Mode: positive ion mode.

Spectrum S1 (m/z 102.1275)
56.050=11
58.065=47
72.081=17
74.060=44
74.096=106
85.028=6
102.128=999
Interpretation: Likely Triethylamine, CCN(CC)CC (C6H15N, [M+H]+). tR 1052 s.
Peaks: 102.128 precursor; 74.096 C4H12N+ loss of C2H4; 72.081 C4H10N+ loss of C2H6; 58.065 C3H8N+ loss of C3H8
Chance of each structure for C6H15N [M+H]+: 76% Triethylamine, CCN(CC)CC; 24% other

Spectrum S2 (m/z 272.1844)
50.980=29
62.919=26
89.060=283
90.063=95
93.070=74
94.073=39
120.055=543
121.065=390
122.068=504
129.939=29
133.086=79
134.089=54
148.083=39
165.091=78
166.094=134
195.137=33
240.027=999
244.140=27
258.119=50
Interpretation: Small ions: 133.086 C6H13O3+, 120.055 C6H6N3+, 93.070 C7H9+, 89.060 C4H9O2+. Often a marker: 89.060 (polyethylene glycol unit); isomers are possible. tR 1052 s.

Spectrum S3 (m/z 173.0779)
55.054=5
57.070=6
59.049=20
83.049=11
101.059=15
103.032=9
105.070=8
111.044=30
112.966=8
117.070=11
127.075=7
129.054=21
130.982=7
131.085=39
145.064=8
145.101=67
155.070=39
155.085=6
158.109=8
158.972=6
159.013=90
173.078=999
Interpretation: Ion formula probably C6H14NaO4+. This ion alone may not settle the call. tR 1053 s.

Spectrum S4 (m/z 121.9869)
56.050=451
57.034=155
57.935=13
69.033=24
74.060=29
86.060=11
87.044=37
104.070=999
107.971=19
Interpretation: Likely inorganic or metal-containing ion. A better scan would help confirm this. tR 1053 s.

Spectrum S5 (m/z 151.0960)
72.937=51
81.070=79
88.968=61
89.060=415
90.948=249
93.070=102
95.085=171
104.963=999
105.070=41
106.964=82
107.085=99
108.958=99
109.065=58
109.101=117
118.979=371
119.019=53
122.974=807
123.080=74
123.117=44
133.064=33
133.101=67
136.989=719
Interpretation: C6H15O4+; most likely C6H14O4 as [M+H]+. No structure assigned. Some main peaks are unassigned, so the spectrum may be mixed. tR 1053 s.

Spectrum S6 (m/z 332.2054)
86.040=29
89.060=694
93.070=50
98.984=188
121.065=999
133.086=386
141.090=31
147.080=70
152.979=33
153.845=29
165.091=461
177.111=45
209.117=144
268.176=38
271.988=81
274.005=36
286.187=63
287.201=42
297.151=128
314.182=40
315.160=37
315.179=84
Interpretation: Tentatively 2-[2-[2-[2-(2-phenoxyethoxy)ethoxy]ethoxy]ethoxy]ethanol, OCCOCCOCCOCCOCCOc1ccccc1 or a related isomer (C16H26O6, [M+NH4]+). tR 1054 s.
Peaks: 315.179 C16H27O6+ loss of NH3; 177.111 C8H17O4+ loss of C8H13NO2; 165.091 C10H13O2+ loss of C6H17NO4; 147.080 C10H11O+ loss of C6H19NO5; 133.086 C6H13O3+ loss of C10H17NO3; 121.065 C8H9O+; 93.070 C7H9+; 89.060 C4H9O2+
Chance of each structure for C16H26O6 [M+NH4]+: 42% 2-[2-[2-[2-(2-phenoxyethoxy)ethoxy]ethoxy]ethoxy]ethanol, OCCOCCOCCOCCOCCOc1ccccc1; 58% other

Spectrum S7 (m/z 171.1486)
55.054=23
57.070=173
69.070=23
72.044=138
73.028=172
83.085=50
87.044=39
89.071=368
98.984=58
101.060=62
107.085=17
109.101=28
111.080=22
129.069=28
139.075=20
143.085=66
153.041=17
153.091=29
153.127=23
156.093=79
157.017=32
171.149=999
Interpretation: Tentatively 3-Cyclohexyl-1,1-dimethylurea, CN(C)C(=O)NC1CCCCC1 or a related isomer (C9H18N2O, [M+H]+). tR 1054 s.
Peaks: 171.149 precursor; 111.080 C7H11O+ loss of C2H8N2; 109.101 C8H13+ loss of CH6N2O; 107.085 C8H11+ loss of CH8N2O; 89.071 C3H9N2O+ loss of C6H10; 83.085 C6H11+ loss of C3H8N2O; 72.044 C3H6NO+ loss of C6H13N; 69.070 C5H9+ loss of C4H10N2O; 57.070 C4H9+ loss of C5H10N2O; 55.054 C4H7+ loss of C5H12N2O
Chance of each structure for C9H18N2O [M+H]+: 32% 3-Cyclohexyl-1,1-dimethylurea, CN(C)C(=O)NC1CCCCC1; 68% other

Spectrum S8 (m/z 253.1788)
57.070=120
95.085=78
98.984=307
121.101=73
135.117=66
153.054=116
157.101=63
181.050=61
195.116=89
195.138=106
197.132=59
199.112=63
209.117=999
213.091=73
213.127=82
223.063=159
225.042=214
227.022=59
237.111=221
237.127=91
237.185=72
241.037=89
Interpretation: Ion formula probably C15H25O3+. A better scan would help confirm this. tR 1056 s.
Peaks: 209.117 C12H17O3+ loss of C3H8; 195.138 C12H19O2+ loss of C3H6O; 157.101 C12H13+ loss of C3H12O3; 153.054 C8H9O3+ loss of C7H16; 135.117 C10H15+ loss of C5H10O3; 121.101 C9H13+ loss of C6H12O3; 95.085 C7H11+ loss of C8H14O3; 57.070 C4H9+ loss of C11H16O3

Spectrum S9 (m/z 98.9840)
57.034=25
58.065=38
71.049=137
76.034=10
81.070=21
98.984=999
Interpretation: Not annotated. tR 1057 s.

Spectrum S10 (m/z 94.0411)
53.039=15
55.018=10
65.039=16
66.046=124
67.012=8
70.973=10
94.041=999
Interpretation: Precursor loses CO to 66.046. Small ions: 65.039 C5H5+, 55.018 C3H3O+, 53.039 C4H5+. tR 1057 s.

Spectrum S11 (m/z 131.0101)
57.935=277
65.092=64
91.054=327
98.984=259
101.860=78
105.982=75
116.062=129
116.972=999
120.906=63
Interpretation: Likely inorganic or metal-containing ion. tR 1057 s.

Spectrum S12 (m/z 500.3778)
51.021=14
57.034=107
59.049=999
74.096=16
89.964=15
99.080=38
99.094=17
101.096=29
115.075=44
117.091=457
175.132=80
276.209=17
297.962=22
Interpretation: Likely PPG (8), CC(O)COC(C)COC(C)COC(C)COC(C)COC(C)COC(C)COC(C)CO (C24H50O9, [M+NH4]+). tR 1058 s.
Peaks: 175.132 C9H19O3+; 117.091 C6H13O2+; 115.075 C6H11O2+; 59.049 C3H7O+; 57.034 C3H5O+
Chance of each structure for C24H50O9 [M+NH4]+: 72% PPG (8), CC(O)COC(C)COC(C)COC(C)COC(C)COC(C)COC(C)COC(C)CO; 6% CC(O)COC(C)COC(C)COC(C)COCC(C)OCC(C)OCC(C)OCC(C)O; 22% other

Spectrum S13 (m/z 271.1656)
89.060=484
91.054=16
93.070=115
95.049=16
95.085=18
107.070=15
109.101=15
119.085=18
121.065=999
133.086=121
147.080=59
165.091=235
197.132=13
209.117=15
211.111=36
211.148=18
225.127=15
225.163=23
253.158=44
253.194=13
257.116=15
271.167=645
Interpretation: Ion formula probably C16H24NaO2+. This ion alone may not settle the call. tR 1059 s.
Peaks: 271.167 precursor; 165.091 C10H13O2+ loss of C6H11Na; 147.080 C10H11O+ loss of C6H13NaO; 121.065 C8H9O+ loss of C8H15NaO; 93.070 C7H9+ loss of C9H15NaO2

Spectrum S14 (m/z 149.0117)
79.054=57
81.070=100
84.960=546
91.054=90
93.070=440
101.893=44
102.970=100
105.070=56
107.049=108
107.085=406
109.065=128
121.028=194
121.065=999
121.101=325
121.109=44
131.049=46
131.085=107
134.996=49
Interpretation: Not annotated. tR 1059 s.

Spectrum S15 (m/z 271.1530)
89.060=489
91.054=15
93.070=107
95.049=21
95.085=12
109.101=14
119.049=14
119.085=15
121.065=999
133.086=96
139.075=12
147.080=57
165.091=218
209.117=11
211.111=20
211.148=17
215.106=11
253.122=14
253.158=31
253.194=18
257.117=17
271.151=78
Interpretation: Likely 2-[2-[2-(2-phenoxyethoxy)ethoxy]ethoxy]ethanol, OCCOCCOCCOCCOc1ccccc1 (C14H22O5, [M+H]+). Likely class: Phenol ethers. tR 1059 s.
Peaks: 271.151 precursor; 165.091 C10H13O2+ (*CCOCCOc1ccccc1); 147.080 C10H11O+ loss of C4H12O4; 133.086 C6H13O3+ (*CCOCCOCCO); 121.065 C8H9O+ (*CCOc1ccccc1); 93.070 C7H9+ loss of C7H14O5; 89.060 C4H9O2+ (*CCOCCO)
Chance of each structure for C14H22O5 [M+H]+: 77% 2-[2-[2-(2-phenoxyethoxy)ethoxy]ethoxy]ethanol, OCCOCCOCCOCCOc1ccccc1; 23% other

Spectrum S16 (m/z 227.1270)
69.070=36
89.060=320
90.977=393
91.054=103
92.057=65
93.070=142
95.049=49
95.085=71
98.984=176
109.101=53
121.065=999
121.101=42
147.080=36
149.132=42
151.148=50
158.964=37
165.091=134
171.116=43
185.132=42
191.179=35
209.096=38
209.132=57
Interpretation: [M+H]+ of C12H18O4; best candidate, uncertain: 2-[2-(2-phenoxyethoxy)ethoxy]ethanol, OCCOCCOCCOc1ccccc1. tR 1061 s.
Peaks: 165.091 C10H13O2+ loss of C2H6O2; 149.132 C11H17+ loss of CH2O4; 121.101 C9H13+ loss of C3H6O4; 121.065 C8H9O+ loss of C4H10O3; 109.101 C8H13+ loss of C4H6O4; 95.085 C7H11+ loss of C5H8O4; 95.049 C6H7O+ loss of C6H12O3; 93.070 C7H9+ loss of C5H10O4; 91.054 C7H7+ loss of C5H12O4; 89.060 C4H9O2+ loss of C8H10O2
Chance of each structure for C12H18O4 [M+H]+: 62% 2-[2-(2-phenoxyethoxy)ethoxy]ethanol, OCCOCCOCCOc1ccccc1; 38% other

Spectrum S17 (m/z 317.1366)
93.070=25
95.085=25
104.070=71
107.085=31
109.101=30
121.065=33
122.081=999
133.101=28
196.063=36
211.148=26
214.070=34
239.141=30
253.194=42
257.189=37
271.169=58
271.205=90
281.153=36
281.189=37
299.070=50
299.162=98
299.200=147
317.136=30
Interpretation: Small ions: 122.081 C4H12NO3+, 104.070 C4H10NO2+. tR 1062 s.

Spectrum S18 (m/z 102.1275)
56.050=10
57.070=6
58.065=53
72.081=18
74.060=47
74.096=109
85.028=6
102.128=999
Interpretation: [M+H]+ of C6H15N; best candidate, uncertain: Triethylamine, CCN(CC)CC. tR 1063 s.
Peaks: 102.128 precursor; 74.096 C4H12N+ loss of C2H4; 72.081 C4H10N+ loss of C2H6; 58.065 C3H8N+ loss of C3H8; 57.070 C4H9+ loss of C2H7N
Chance of each structure for C6H15N [M+H]+: 55% Triethylamine, CCN(CC)CC; 45% other

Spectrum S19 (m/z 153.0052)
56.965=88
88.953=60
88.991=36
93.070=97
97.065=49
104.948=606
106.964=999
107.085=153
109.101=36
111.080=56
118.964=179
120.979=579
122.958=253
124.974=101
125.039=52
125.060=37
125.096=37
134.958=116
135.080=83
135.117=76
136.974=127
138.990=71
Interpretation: Likely inorganic or metal-containing ion. A better scan would help confirm this. tR 1063 s.

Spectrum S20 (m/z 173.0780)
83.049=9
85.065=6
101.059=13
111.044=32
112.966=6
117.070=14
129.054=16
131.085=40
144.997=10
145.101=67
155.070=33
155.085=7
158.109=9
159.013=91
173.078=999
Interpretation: Ion formula probably C6H14NaO4+. This ion alone may not settle the call. tR 1064 s.

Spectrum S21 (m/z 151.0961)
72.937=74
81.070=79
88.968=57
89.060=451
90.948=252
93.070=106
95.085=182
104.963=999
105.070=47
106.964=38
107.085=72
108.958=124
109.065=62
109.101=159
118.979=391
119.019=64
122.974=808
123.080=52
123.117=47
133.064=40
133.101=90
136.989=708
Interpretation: C6H15O4+; most likely C6H14O4 as [M+H]+. No structure assigned. Some main peaks are unassigned, so the spectrum may be mixed. tR 1064 s.

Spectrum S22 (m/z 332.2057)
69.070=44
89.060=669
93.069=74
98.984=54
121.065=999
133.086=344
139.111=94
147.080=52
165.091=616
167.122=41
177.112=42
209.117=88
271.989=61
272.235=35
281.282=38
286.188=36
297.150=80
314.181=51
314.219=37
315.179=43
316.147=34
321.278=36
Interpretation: Likely 2-[2-[2-[2-(2-phenoxyethoxy)ethoxy]ethoxy]ethoxy]ethanol, OCCOCCOCCOCCOCCOc1ccccc1 (C16H26O6, [M+NH4]+). Likely class: Phenol ethers. tR 1065 s.
Peaks: 315.179 C16H27O6+ loss of NH3; 177.112 C8H17O4+ (*CCOCCOCCOCCO); 165.091 C10H13O2+ (*CCOCCOc1ccccc1); 147.080 C10H11O+ loss of C6H19NO5; 139.111 C9H15O+ loss of C7H15NO5; 133.086 C6H13O3+ (*CCOCCOCCO); 121.065 C8H9O+ (*CCOc1ccccc1); 93.069 C7H9+; 89.060 C4H9O2+ (*CCOCCO); 69.070 C5H9+
Chance of each structure for C16H26O6 [M+NH4]+: 74% 2-[2-[2-[2-(2-phenoxyethoxy)ethoxy]ethoxy]ethoxy]ethanol, OCCOCCOCCOCCOCCOc1ccccc1; 26% other

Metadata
MS platform: Q Exactive HF
Study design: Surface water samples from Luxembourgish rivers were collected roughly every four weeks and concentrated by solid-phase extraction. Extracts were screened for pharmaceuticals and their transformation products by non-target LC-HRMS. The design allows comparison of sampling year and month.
Run details: setting: river, Luxembourg monitoring; method: LC-HRMS Q Exactive HF, positive mode; material: river surface water; extract: solid-phase extraction (HLB disk), acetonitrile/water 10:90
Title: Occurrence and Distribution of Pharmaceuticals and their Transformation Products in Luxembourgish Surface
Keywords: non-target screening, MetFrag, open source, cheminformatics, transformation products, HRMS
